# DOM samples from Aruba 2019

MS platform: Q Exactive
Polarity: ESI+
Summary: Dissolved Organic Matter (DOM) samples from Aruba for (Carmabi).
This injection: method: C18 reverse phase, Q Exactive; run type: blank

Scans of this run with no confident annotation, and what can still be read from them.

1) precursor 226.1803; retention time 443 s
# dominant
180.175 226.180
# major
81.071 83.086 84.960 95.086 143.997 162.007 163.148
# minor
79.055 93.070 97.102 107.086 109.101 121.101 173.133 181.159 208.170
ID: Neutral losses: H2O to 208.170, CH3NO to 181.159, CH2O2 to 180.175. Tentative composition C13H24NO2+. Estimated probability 0.80.

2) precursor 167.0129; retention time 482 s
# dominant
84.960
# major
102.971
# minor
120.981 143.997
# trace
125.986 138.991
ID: Likely inorganic or metal-containing ion. Estimated probability 0.80.

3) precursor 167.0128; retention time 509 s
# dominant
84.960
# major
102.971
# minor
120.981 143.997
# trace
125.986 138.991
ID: Likely inorganic or metal-containing ion. Estimated probability 0.80.

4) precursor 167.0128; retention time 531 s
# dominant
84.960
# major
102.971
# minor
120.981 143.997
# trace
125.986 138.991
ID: Likely inorganic or metal-containing ion. Estimated probability 0.80.

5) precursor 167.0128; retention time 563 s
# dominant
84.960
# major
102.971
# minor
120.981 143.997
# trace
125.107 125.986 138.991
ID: Likely inorganic or metal-containing ion. Estimated probability 0.80.

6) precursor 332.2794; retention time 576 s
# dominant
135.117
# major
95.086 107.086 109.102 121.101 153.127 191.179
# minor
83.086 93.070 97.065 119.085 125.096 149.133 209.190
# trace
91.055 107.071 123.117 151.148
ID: Likely formula C18H34O4 ([M+NH4]+, ion C18H38NO4+). Estimated probability 0.89.
Structure candidates for C18H34O4 [M+NH4]+, most likely first: CC(C)CC(C)(C#CC(C)(CC(C)C)OCCO)OCCO, p=0.29; other, p=0.71

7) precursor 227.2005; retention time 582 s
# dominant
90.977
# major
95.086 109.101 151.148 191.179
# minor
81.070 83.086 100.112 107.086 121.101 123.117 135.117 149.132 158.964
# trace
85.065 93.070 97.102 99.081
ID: Neutral losses: 2 H2O to 191.179. Likely formula C14H26O2 ([M+H]+, ion C14H27O2+). Estimated probability 0.94.

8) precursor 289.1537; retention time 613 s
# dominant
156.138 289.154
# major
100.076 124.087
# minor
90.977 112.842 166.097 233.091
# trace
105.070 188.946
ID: Unassigned.
